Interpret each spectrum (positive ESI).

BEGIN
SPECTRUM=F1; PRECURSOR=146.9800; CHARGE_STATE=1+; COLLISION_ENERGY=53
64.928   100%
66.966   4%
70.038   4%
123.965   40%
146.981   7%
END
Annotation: Likely inorganic or metal-containing ion. (p = 0.65). RT 1606 s.

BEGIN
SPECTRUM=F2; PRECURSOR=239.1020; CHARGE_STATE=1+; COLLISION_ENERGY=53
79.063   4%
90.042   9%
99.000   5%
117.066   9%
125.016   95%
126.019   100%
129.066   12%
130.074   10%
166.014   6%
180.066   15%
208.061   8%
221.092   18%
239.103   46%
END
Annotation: Losses from the precursor: H2O to 221.092. Ion formula C13H17ClNO+; adduct and structure open. What was isolated is the M+1 isotope of that ion. RT 1606 s.

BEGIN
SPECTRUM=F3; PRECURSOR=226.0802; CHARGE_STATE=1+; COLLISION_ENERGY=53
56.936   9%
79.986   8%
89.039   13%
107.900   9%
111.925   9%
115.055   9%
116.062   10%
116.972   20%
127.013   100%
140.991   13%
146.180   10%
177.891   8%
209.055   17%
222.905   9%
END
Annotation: Losses from the precursor: NH3 to 209.055. Ion formula C12H15ClNO+; adduct and structure open. What was isolated is the M+2 isotope of that ion. RT 1603 s.

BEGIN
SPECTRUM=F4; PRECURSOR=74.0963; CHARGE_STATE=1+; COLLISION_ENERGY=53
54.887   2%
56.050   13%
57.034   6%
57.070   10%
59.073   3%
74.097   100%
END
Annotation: Losses from the precursor: NH3 to 57.070. Ion formula C4H12N+; adduct and structure open. RT 1602 s.

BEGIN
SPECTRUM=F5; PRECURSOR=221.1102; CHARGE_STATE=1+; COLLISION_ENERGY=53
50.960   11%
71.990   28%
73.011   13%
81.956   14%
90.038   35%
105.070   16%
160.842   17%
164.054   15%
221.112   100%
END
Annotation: [M+H]+ of C12H16N2S; probably Xylazine, Cc1cccc(C)c1NC1=NCCCS1 or a near isomer. Class: Benzene and substituted derivatives. (p = 0.90). RT 1596 s.
Candidates for C12H16N2S [M+H]+, with the chance of each: Xylazine, Cc1cccc(C)c1NC1=NCCCS1 (43%); not listed (57%)

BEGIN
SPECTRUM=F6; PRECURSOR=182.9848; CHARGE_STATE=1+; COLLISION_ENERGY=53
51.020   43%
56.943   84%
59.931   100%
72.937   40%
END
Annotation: Likely inorganic or metal-containing ion. (p = 0.65). RT 1596 s.

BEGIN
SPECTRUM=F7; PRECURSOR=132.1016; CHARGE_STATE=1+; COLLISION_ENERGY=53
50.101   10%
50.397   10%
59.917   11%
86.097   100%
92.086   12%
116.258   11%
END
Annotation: Losses from the precursor: CH2O2 to 86.097. C6H14NO2+; most likely C6H13NO2 as [M+H]+. No structure assigned. (p = 0.84). RT 1606 s.
Candidates for C6H13NO2 [M+H]+, with the chance of each: Isoleucine, CCC(C)C(N)C(=O)O (27%); Leucine, CC(C)CC(N)C(=O)O (6%); not listed (67%)

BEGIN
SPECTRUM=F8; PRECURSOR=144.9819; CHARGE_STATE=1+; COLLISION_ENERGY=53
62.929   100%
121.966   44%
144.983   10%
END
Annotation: Likely inorganic or metal-containing ion. (p = 0.80). RT 1596 s.

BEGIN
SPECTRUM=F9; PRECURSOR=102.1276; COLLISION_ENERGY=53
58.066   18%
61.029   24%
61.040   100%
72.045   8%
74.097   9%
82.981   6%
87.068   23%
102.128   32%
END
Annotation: Fragments: 74.097 C4H12N+, 58.066 C3H8N+. C6H16N+; most likely C6H15N as [M+H]+. No structure assigned. Much of the strong signal is not assigned to this ion. The spectrum may be mixed. RT 1600 s.

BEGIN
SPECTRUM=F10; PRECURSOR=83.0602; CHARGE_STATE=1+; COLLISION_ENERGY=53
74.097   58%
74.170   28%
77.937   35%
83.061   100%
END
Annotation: Ion formula probably C4H7N2+. This scan alone may not settle the call. Much of the strong signal is not assigned to this ion. RT 1609 s.

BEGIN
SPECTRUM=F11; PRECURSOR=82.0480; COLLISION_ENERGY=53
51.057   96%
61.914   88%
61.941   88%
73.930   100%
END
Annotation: Ion formula probably C4H5N2+. What was isolated is the M+1 isotope of that ion. RT 1596 s.

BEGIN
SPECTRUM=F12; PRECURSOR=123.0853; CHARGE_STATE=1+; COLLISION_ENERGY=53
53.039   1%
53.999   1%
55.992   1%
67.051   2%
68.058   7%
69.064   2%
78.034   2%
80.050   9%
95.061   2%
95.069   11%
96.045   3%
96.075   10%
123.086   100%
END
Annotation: Losses from the precursor: HCN to 96.075. Formula: undetermined. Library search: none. RT 1602 s.

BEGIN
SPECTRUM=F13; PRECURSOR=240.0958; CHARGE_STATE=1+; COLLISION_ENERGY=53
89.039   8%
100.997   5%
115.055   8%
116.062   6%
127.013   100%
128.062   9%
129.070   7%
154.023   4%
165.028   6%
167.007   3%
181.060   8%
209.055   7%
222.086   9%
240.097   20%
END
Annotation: Ion formula C13H17ClNO+; adduct and structure open. What was isolated is the M+2 isotope of that ion. RT 1599 s.

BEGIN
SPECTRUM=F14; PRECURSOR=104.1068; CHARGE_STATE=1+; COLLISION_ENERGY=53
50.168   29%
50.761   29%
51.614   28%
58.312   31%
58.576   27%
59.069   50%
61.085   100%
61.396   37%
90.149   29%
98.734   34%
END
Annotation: Ion formula C5H14NO+; adduct and structure open. This scan alone may not settle the call. Much of the strong signal is not assigned to this ion. RT 1597 s.

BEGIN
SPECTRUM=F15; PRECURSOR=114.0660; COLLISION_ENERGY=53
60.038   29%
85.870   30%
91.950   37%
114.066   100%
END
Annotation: Ion formula probably C4H8N3O+. This scan alone may not settle the call. RT 1603 s.

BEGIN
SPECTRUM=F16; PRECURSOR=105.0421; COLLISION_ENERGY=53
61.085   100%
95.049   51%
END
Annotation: Ion formula C4H6N2Na+; adduct and structure open. This ion alone may not settle the call. RT 1606 s.

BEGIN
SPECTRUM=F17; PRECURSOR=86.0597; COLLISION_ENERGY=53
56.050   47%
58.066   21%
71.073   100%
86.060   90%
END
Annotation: Losses from the precursor: CH2O to 56.050. Assigned ions: 58.066 C3H8N+, 56.050 C3H6N+. C4H8NO+; most likely C4H7NO as [M+H]+. No structure assigned. The spectrum may be mixed. RT 1607 s.

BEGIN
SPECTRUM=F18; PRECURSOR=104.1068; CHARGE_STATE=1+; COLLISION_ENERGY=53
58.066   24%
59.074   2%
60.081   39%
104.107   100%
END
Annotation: Losses from the precursor: C2H6O to 58.066. Peaks explained: 60.081 C3H10N+, 58.066 C3H8N+. Tentatively Choline, C[N+](C)(C)CCO (C5H14NO, [M]+). Class: Organonitrogen compounds. (p = 0.67). RT 1609 s.
Candidates for C5H14NO [M]+, with the chance of each: Choline, C[N+](C)(C)CCO (67%); not listed (33%)

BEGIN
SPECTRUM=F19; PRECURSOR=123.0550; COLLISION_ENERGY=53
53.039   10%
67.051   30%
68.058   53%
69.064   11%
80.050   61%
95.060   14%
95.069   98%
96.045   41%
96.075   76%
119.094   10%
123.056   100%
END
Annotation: Losses from the precursor: HCN to 96.045, HNCO to 80.050. Ion formula C6H7N2O+; adduct and structure open. The spectrum may be mixed. RT 1603 s.

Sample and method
Species: Rattus norvegicus
Instrument: Thermo Q Exactive Orbitrap
Preparation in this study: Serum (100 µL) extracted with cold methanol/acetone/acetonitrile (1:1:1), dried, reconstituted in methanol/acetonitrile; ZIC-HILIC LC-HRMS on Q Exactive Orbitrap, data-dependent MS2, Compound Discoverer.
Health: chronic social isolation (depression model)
Material: serum
Time: 3 weeks treatment
Treatment: vehicle (saline)
This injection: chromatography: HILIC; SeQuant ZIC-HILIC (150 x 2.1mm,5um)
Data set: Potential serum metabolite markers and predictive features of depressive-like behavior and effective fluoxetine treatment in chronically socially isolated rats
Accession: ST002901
